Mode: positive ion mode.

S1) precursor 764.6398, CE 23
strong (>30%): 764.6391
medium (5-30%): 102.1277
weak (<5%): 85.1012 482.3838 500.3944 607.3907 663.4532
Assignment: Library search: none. Formula: undetermined. RT = 315 s

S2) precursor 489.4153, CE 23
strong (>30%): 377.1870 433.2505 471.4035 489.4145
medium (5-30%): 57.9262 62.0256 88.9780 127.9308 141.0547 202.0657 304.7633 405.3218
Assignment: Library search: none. Formula: undetermined. Neutral losses: H2O to 471.4035. RT = 316 s

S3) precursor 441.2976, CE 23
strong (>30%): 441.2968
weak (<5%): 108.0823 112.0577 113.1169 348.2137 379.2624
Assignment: Tentative composition C26H42NaO4+. This ion alone may not settle the call. The spectrum may be mixed. RT = 316 s

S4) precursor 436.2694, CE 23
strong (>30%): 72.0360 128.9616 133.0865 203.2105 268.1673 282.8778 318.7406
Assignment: Tentative composition C24H38NO6+. Much of the strong signal is not assigned to this ion. The spectrum may be mixed. RT = 316 s

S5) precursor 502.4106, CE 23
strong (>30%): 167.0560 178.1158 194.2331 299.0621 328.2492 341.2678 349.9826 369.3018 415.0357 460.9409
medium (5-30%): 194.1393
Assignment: The ion is C28H56NO6+. This scan alone may not settle the call. RT = 316 s

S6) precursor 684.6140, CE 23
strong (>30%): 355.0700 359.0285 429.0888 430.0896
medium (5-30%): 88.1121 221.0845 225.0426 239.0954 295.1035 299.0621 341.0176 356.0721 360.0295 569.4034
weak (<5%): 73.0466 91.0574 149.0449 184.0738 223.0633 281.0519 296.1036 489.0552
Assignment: Likely siloxane background ion. The spectrum may be mixed. RT = 316 s

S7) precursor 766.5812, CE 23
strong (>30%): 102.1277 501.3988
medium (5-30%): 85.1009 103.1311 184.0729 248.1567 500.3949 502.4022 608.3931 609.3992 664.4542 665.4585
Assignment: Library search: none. Formula: undetermined. The spectrum may be mixed. RT = 316 s

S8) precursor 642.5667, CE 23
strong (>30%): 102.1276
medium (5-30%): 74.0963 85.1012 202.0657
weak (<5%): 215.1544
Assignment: Tentative composition C38H76NO6+. This ion alone may not settle the call. RT = 317 s.
Peaks:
74.0963 C4H12N+
85.1012 C6H13+
102.1276 C6H16N+

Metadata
Sample origin: Homo sapiens
Acquired on: Thermo Orbitrap Exploris 240
Run details: material: cultured fibroblast cells; strain: HFF-hTERT fibroblasts; time: 72 hours post infection; treatment: HCMV infection (TB40/E-GFP); chromatography: Reversed phase; Phenomenex Kinetex C18 (100 x 2.1mm,2.6um); sample source: Primary human fibroblast cells (HFF)
Data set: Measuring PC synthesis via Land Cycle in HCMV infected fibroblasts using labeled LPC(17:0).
